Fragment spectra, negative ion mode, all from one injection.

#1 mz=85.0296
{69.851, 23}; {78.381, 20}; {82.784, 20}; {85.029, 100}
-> Best ion formula, uncertain: C4H5O2-. A better scan would help confirm this. Observed at 0.6 min. Collision energy 77.

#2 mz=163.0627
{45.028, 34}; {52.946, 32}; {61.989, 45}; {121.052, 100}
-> Best ion formula, uncertain: C7H7N4O-. A better scan would help confirm this. Much of the strong signal is not assigned to this ion. Observed at 0.6 min. Collision energy 77.

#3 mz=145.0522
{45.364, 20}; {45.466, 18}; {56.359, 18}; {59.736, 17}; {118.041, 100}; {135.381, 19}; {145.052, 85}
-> C7H5N4-; most likely C7H6N4 as [M-H]-. No structure assigned. A better scan would help confirm this. Observed at 0.6 min. Collision energy 77.
Fragment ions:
145.052 C7H5N4- precursor
118.041 C6H4N3- (HCN lost)

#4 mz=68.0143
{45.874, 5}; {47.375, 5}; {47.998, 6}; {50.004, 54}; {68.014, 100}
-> C3H2NO-; most likely C3H3NO as [M-H]-. No structure assigned. Observed at 0.6 min. Collision energy 77.
Fragment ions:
68.014 C3H2NO- precursor
50.004 C3N- (H2O lost)

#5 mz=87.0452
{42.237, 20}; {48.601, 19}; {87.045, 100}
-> Best ion formula, uncertain: C4H7O2-. A better scan would help confirm this. Observed at 0.6 min. Collision energy 77.

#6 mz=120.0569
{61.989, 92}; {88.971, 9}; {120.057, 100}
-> The ion is C6H6N3-. A better scan would help confirm this. Observed at 0.6 min. Collision energy 77.

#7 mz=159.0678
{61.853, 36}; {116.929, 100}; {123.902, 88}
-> The ion is C8H7N4-. A better scan would help confirm this. Much of the strong signal is not assigned to this ion. The spectrum may be mixed. Observed at 0.6 min. Collision energy 77.

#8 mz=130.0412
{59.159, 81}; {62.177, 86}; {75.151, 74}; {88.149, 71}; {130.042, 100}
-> The ion is C7H4N3-. A better scan would help confirm this. Much of the strong signal is not assigned to this ion. The spectrum may be mixed. Observed at 0.6 min. Collision energy 77.

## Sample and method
Acquired on: Thermo Orbitrap Exploris 240
Run type: blank
This injection: material: Bacterial cells
Title: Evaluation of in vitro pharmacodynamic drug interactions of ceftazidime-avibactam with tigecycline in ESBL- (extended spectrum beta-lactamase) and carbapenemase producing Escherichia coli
